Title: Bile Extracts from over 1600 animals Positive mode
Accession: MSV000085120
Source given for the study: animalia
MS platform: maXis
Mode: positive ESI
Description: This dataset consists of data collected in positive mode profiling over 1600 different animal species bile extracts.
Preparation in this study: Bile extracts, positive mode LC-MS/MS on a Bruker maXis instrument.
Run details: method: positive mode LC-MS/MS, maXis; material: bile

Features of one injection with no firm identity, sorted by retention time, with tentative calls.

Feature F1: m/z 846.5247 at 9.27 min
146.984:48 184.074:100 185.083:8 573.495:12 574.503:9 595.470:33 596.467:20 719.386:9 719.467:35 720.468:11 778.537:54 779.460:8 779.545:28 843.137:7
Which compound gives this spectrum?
Tentative composition C45H78NNaO10P+. Another ion of the same compound would help confirm this. Estimated probability 0.59.
Fragment ions: 185.083 C9H13O4+; 146.984 C4H4O4P+

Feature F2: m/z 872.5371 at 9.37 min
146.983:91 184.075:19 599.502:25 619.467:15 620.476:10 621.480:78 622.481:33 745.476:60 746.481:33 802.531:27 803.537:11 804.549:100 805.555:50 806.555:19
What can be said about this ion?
Tentative composition C47H80NNaO10P+. Another ion of the same compound would help confirm this. Estimated probability 0.53.
Fragment ions: 146.983 C2H5NaO4P+

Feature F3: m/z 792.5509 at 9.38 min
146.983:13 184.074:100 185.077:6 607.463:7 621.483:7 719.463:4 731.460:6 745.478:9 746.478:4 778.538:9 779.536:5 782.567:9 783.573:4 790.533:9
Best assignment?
Tentative composition C45H79NO8P+. Estimated probability 0.54.
Fragment ions: 778.538 C44H77NO8P+ loss of CH2; 719.463 C41H68O8P+ loss of C4H11N; 621.483 C34H70O7P+; 184.074 C5H15NO4P+

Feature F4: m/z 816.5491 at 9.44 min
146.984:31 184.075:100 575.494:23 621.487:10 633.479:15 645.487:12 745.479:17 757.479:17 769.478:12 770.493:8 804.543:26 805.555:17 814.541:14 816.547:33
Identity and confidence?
Ion C47H79NO8P+, likely [M+H]+ of C47H78NO8P; structure open. Estimated probability 0.70.
Fragment ions: 757.479 C44H70O8P+ loss of C3H9N; 745.479 C43H70O8P+ loss of C4H9N; 184.075 C5H15NO4P+; 146.984 C4H4O4P+

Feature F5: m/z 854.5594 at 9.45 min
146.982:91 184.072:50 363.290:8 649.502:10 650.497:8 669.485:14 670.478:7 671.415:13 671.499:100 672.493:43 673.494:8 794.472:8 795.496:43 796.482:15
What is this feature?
Ion C48H82NNaO8P+, likely [M+Na]+ of C48H82NO8P; structure open. Class: Glycerophospholipids. This scan alone may not settle the call. Estimated probability 0.91.
Fragment ions: 795.496 C45H73NaO8P+ loss of C3H9N; 671.415 C39H60O7P+; 146.982 C2H5NaO4P+

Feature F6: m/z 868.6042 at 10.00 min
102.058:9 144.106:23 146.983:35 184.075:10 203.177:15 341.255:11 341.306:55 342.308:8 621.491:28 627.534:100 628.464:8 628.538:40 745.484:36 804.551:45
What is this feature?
Tentative composition C48H87NO10P+. Class: Glycerophospholipids. Estimated probability 0.76.
Fragment ions: 804.551 C46H79NO8P+ loss of C2H8O2; 341.306 C21H41O3+

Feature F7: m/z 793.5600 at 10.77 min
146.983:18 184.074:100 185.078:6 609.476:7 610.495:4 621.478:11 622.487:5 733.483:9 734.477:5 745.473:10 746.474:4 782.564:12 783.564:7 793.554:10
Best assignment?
Tentative composition C45H79NO8P+.

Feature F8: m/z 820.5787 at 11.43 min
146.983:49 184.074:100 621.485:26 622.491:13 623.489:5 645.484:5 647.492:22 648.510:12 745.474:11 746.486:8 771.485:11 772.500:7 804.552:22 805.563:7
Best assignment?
Ion C47H83NO8P+, likely [M+H]+ of C47H82NO8P; structure open. Class: Glycerophospholipids. Estimated probability 0.78.
Fragment ions: 804.552 C46H79NO8P+ loss of CH4; 645.484 C36H70O7P+; 621.485 C34H70O7P+; 184.074 C5H15NO4P+; 146.983 C4H4O4P+
